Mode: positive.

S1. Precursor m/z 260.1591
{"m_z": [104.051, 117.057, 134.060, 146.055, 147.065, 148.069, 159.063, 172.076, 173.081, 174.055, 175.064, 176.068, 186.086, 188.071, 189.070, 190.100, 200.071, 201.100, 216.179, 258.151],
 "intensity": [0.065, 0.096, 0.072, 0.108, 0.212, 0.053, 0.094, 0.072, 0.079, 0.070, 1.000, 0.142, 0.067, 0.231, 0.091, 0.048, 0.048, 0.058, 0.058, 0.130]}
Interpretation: Probably not a sample metabolite as such: calcium adduct ion, CaC14H24N2+. Confidence 0.55. Retention time: 503 s.

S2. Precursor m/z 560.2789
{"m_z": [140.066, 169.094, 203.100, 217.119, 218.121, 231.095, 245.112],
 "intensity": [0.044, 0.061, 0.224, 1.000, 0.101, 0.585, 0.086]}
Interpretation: [M+H]+ of C27H37N5O8; a weak lead is CC(N)C(=O)N1CCCC1C(=O)NC(Cc1ccccc1)C(=O)N1CCCC1C(=O)NC(CCC(=O)O)C(=O)O or something close to it. A better scan would help confirm this. Confidence 0.60. Retention time: 126 s.
Fragment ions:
- 217.119 C9H17N2O4+
Chance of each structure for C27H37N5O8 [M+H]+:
- CC(N)C(=O)N1CCCC1C(=O)NC(Cc1ccccc1)C(=O)N1CCCC1C(=O)NC(CCC(=O)O)C(=O)O: 0.60
- other: 0.40

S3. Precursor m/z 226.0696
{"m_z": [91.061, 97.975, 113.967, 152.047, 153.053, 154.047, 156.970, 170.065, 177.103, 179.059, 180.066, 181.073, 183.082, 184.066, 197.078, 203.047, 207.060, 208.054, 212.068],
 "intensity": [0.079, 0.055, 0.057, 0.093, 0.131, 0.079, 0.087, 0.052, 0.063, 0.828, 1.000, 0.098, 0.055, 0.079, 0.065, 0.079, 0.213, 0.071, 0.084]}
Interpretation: The ion is C13H9N2O2+. What was isolated is the M+1 isotope of that ion. Retention time: 223 s.

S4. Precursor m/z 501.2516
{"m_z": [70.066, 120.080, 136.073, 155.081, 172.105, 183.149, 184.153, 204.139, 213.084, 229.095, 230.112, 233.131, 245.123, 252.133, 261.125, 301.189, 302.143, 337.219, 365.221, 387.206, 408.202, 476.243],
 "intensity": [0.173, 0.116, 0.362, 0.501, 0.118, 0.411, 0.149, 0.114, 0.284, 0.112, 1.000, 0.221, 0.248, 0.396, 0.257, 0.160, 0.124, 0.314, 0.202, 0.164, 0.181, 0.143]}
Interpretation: Tentative composition C24H33N6O6+. The call may need more than this one scan. Confidence 0.61. Retention time: 167 s.
Fragment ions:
- 70.066 C4H8N+
- 120.080 C8H10N+
- 155.081 C7H11N2O2+
- 183.149 C10H19N2O+
- 204.139 C13H18NO+
- 213.084 C4H13N4O6+
- 302.143 C11H20N5O5+
- 408.202 C22H26N5O3+ (loss of C2H7NO3)
Chance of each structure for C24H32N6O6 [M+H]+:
- CC(O)C(NC(=O)C(N)Cc1cnc[nH]1)C(=O)N1CCCC1C(=O)NC(Cc1ccccc1)C(=O)O (in silico): 0.11
- other: 0.89

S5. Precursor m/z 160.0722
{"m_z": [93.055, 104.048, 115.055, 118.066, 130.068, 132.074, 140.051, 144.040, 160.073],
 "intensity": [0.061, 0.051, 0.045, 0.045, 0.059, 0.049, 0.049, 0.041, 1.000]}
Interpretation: Tentative composition C8H11NNaO+. A better scan would help confirm this. Retention time: 120 s.

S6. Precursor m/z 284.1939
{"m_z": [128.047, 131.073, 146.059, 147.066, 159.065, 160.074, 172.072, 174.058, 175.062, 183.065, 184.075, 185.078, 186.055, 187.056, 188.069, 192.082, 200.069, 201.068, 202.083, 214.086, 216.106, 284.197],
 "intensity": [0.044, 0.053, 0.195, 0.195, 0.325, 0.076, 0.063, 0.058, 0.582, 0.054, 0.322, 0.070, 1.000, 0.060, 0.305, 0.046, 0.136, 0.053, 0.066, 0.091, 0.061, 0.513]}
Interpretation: Probably not a sample metabolite as such: calcium adduct ion, CaC13H30N3O+. Confidence 0.91. Retention time: 283 s.

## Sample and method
Organism or sample type: Pseudomonas aeruginosa
Acquired on: microTOF LC
Strain: PA14
Genotype: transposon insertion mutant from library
Extract: ethyl acetate/methanol
Data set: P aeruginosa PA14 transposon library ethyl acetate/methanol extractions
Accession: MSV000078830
